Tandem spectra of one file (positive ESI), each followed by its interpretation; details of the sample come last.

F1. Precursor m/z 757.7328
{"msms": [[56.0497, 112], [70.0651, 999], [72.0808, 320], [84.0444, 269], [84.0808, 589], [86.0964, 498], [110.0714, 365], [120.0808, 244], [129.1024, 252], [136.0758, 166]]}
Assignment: Small ions: 110.0714 C5H8N3+, 86.0964 C5H12N+, 84.0808 C5H10N+, 84.0444 C4H6NO+, 72.0808 C4H10N+, 70.0651 C4H8N+, 56.0497 C3H6N+. Possible markers: 110.0714 (histidine immonium), 84.0808 (lysine or pipecolate immonium), 84.0444 (glutamate or glutamine fragment). No confident formula. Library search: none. Retention time: 287 s.

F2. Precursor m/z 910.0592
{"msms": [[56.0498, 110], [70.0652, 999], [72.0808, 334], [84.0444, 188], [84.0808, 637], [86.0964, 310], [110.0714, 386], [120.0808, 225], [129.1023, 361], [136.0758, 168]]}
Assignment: Small ions: 110.0714 C5H8N3+, 86.0964 C5H12N+, 84.0808 C5H10N+, 84.0444 C4H6NO+, 72.0808 C4H10N+, 70.0652 C4H8N+, 56.0498 C3H6N+. Possible markers: 110.0714 (histidine immonium), 86.0964 (leucine or isoleucine immonium), 84.0808 (lysine or pipecolate immonium). No confident formula. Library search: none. Retention time: 287 s.

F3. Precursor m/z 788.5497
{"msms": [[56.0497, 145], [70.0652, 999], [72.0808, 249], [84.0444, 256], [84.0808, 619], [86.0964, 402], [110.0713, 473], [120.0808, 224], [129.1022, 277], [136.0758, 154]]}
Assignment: Small ions: 110.0713 C5H8N3+, 86.0964 C5H12N+, 84.0808 C5H10N+, 84.0444 C4H6NO+, 72.0808 C4H10N+, 70.0652 C4H8N+, 56.0497 C3H6N+. Possible markers: 110.0713 (histidine immonium), 86.0964 (leucine or isoleucine immonium), 84.0808 (lysine or pipecolate immonium). No confident formula. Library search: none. Retention time: 288 s.

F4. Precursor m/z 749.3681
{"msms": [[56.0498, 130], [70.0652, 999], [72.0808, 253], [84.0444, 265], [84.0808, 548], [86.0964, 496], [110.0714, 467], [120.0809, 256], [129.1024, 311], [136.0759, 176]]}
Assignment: Small ions: 110.0714 C5H8N3+, 86.0964 C5H12N+, 84.0808 C5H10N+, 84.0444 C4H6NO+, 72.0808 C4H10N+, 70.0652 C4H8N+, 56.0498 C3H6N+. Possible markers: 110.0714 (histidine immonium), 86.0964 (leucine or isoleucine immonium), 84.0808 (lysine or pipecolate immonium). No confident formula. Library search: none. Retention time: 288 s.

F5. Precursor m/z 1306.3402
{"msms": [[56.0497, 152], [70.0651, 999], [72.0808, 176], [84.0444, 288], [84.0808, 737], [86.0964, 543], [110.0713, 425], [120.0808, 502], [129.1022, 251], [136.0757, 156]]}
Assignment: Small ions: 110.0713 C5H8N3+, 86.0964 C5H12N+, 84.0808 C5H10N+, 84.0444 C4H6NO+, 72.0808 C4H10N+, 70.0651 C4H8N+, 56.0497 C3H6N+. Possible markers: 110.0713 (histidine immonium), 86.0964 (leucine or isoleucine immonium), 84.0808 (lysine or pipecolate immonium). No confident formula. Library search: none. Retention time: 289 s.

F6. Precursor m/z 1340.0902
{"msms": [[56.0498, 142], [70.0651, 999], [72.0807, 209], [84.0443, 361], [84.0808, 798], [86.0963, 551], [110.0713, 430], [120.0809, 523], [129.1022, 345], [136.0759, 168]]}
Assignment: Small ions: 110.0713 C5H8N3+, 86.0963 C5H12N+, 84.0808 C5H10N+, 84.0443 C4H6NO+, 72.0807 C4H10N+, 70.0651 C4H8N+, 56.0498 C3H6N+. Possible markers: 110.0713 (histidine immonium), 86.0963 (leucine or isoleucine immonium), 84.0808 (lysine or pipecolate immonium). No confident formula. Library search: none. Retention time: 288 s.

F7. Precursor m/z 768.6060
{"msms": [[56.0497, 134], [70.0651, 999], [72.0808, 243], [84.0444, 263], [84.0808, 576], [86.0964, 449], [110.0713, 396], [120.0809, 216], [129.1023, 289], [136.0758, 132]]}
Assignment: Small ions: 110.0713 C5H8N3+, 86.0964 C5H12N+, 84.0808 C5H10N+, 84.0444 C4H6NO+, 72.0808 C4H10N+, 70.0651 C4H8N+, 56.0497 C3H6N+. Possible markers: 110.0713 (histidine immonium), 86.0964 (leucine or isoleucine immonium), 84.0808 (lysine or pipecolate immonium). No confident formula. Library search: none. Retention time: 287 s.

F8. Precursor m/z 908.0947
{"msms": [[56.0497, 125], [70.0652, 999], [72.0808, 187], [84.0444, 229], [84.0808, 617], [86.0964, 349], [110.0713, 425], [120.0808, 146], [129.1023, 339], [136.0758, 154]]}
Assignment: Small ions: 110.0713 C5H8N3+, 86.0964 C5H12N+, 84.0808 C5H10N+, 84.0444 C4H6NO+, 72.0808 C4H10N+, 70.0652 C4H8N+, 56.0497 C3H6N+. Possible markers: 110.0713 (histidine immonium), 86.0964 (leucine or isoleucine immonium), 84.0808 (lysine or pipecolate immonium). No confident formula. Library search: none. Retention time: 287 s.

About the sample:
Organism or sample type: Mus musculus
Instrument: Q Exactive
Extract: 70% methanol
Material: liver
Study: BAAT knockout mouse metabolome
